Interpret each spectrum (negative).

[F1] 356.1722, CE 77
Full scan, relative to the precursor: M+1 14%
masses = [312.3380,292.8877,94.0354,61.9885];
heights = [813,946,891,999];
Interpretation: Best ion formula, uncertain: C17H26NO7-. A better scan would help confirm this. Much of the strong signal is not assigned to this ion. Observed at 5.3 min.

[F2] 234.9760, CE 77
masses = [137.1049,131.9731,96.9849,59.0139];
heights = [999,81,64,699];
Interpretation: Likely inorganic or metal-containing ion. A better scan would help confirm this. Estimated probability 0.78. The spectrum may be mixed. Observed at 5.3 min.

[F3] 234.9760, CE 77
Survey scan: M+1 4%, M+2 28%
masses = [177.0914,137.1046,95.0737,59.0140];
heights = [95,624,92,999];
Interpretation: Likely inorganic or metal-containing ion. A better scan would help confirm this. Estimated probability 0.78. Observed at 5.4 min.

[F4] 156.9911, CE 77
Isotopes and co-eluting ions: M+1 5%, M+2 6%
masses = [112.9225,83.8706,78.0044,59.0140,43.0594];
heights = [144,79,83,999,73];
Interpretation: Neutral losses: H3PO4 to 59.0140. Formula: undetermined. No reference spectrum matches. Observed at 5.4 min.

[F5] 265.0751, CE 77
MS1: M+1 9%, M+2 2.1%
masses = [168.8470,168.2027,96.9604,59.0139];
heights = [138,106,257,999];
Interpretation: Best ion formula, uncertain: C10H17O6S-. Estimated probability 0.88. Observed at 5.2 min.
Fragment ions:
  59.0139: C2H3O2-
  96.9604: HO4S-

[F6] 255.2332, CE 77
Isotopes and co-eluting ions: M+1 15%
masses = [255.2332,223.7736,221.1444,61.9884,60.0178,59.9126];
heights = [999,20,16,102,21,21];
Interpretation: Best ion formula, uncertain: C16H31O2-. Observed at 5.2 min.

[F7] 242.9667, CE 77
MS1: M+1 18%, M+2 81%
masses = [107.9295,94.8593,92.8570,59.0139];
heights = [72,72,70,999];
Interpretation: Best ion formula, uncertain: C9H8BrO3-. A better scan would help confirm this. Estimated probability 0.70. Observed at 5.3 min.
Fragment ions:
  59.0139: C2H3O2-

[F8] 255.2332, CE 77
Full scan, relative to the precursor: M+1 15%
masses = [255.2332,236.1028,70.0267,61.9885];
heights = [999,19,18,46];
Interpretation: Ion formula C16H31O2-; adduct and structure open. Observed at 5.4 min.

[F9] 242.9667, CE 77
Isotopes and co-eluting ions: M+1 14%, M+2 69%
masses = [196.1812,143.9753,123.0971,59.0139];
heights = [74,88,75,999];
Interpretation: Ion C9H8BrO3-, likely [M-H]- of C9H9BrO3; structure open. A better scan would help confirm this. Estimated probability 0.82. Observed at 5.3 min.
Possible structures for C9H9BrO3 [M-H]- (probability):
  (3-bromo-4-hydroxyphenyl)methyl acetate, CC(=O)OCc1ccc(O)c(Br)c1 (0.11)
  (3-bromo-2-hydroxyphenyl)methyl acetate, CC(=O)OCc1cccc(Br)c1O (0.03)
  not listed (0.86)
Fragment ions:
  59.0139: C2H3O2-

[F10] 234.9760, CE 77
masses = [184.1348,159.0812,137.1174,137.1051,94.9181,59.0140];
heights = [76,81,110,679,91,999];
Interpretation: Likely inorganic or metal-containing ion. A better scan would help confirm this. Estimated probability 0.78. The spectrum may be mixed. Observed at 5.3 min.

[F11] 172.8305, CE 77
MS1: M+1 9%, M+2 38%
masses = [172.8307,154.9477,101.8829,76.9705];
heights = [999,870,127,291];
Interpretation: Likely inorganic or metal-containing ion. A better scan would help confirm this. Estimated probability 0.78. Observed at 5.2 min.

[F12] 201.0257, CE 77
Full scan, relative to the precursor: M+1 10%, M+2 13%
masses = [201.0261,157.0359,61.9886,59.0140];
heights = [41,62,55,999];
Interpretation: Candidate ion formulas, none certain: C5H13O4S2-, score 0.09. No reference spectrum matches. Observed at 5.3 min.

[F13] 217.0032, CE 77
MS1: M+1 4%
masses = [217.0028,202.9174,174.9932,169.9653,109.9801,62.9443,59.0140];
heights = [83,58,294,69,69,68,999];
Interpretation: Neutral losses: C2H2O to 174.9932. Candidate ion formulas, none certain: C4H11O6P2-, score 0.44. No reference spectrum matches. Observed at 5.4 min.

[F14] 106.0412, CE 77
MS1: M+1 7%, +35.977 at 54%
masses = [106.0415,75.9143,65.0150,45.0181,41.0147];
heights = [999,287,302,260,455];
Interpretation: Ion C5H4N3-, likely [M-H]- of C5H5N3; structure open. Estimated probability 0.88. Observed at 5.4 min.
Fragment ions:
  65.0150: C3HN2-
  106.0415: C5H4N3- precursor

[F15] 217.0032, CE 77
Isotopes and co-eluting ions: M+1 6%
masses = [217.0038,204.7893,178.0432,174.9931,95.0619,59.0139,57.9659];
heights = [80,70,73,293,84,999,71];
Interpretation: Neutral losses: C2H2O to 174.9931. Candidate ion formulas, none certain: C4H11O6P2-, score 0.29; C5H5N4O4S-, score 0.09. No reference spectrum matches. Observed at 5.3 min.

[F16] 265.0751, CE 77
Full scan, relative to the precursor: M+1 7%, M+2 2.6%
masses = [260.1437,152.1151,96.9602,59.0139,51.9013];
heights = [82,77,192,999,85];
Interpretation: Best ion formula, uncertain: C10H17O6S-. Estimated probability 0.75. Observed at 5.3 min.
Fragment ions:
  59.0139: C2H3O2-
  96.9602: HO4S-

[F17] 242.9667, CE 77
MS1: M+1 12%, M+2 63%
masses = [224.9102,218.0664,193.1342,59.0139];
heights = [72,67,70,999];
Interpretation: Best ion formula, uncertain: C9H8BrO3-. A better scan would help confirm this. Estimated probability 0.70. Observed at 5.4 min.
Possible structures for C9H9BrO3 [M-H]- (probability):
  (3-bromo-4-hydroxyphenyl)methyl acetate, CC(=O)OCc1ccc(O)c(Br)c1 (0.14)
  not listed (0.86)
Fragment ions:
  59.0139: C2H3O2-

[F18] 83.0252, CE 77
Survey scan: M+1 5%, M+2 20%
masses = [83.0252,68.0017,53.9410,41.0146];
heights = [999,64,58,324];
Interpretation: Ion C3H3N2O-, likely [M-H]- of C3H4N2O; structure open. Estimated probability 0.81. Observed at 5.4 min.
Possible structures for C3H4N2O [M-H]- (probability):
  1,3-Dihydroimidazol-2-one, O=c1[nH]cc[nH]1 (0.28)
  Cyanoacetamide, N#CCC(N)=O (0.05)
  not listed (0.67)
Fragment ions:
  68.0017: C2N2O-•
  83.0252: C3H3N2O- precursor

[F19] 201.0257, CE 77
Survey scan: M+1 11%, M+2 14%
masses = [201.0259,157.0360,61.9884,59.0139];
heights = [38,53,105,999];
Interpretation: Candidate ion formulas, none certain: C5H13O4S2-, score 0.19. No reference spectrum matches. Observed at 5.4 min.

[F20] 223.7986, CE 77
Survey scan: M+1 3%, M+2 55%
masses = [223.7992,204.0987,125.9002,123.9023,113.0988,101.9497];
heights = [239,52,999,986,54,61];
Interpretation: Likely inorganic or metal-containing ion. Estimated probability 0.65. Observed at 5.4 min.

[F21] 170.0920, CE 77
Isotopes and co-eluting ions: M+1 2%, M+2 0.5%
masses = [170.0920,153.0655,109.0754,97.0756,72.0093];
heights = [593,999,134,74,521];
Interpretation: Neutral losses: NH3 to 153.0655. Formula: undetermined. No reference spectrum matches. Observed at 5.3 min.

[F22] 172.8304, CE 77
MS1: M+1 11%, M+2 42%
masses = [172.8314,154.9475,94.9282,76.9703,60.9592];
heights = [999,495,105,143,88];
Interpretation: Likely inorganic or metal-containing ion. Estimated probability 0.80. Observed at 5.3 min.

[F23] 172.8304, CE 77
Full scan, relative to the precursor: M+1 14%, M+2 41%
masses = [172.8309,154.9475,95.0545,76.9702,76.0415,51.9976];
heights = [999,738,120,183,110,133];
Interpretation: Likely inorganic or metal-containing ion. A better scan would help confirm this. Estimated probability 0.78. Observed at 5.3 min.

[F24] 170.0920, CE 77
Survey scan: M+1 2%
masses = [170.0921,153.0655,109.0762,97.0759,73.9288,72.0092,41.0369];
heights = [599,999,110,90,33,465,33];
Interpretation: Neutral losses: NH3 to 153.0655. Formula: undetermined. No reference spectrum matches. Observed at 5.4 min.

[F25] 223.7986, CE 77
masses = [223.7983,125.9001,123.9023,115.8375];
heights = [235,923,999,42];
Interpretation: Likely inorganic or metal-containing ion. A better scan would help confirm this. Estimated probability 0.78. Observed at 5.2 min.

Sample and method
Source: Escherichia coli
MS platform: Thermo Orbitrap Exploris 240
Preparation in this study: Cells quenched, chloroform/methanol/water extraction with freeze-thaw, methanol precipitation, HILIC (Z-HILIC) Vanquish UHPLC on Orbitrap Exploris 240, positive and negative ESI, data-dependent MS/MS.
Sample: time: 4 h; strain: clinical isolate; material: bacterial cell pellet; treatment: untreated growth control
Data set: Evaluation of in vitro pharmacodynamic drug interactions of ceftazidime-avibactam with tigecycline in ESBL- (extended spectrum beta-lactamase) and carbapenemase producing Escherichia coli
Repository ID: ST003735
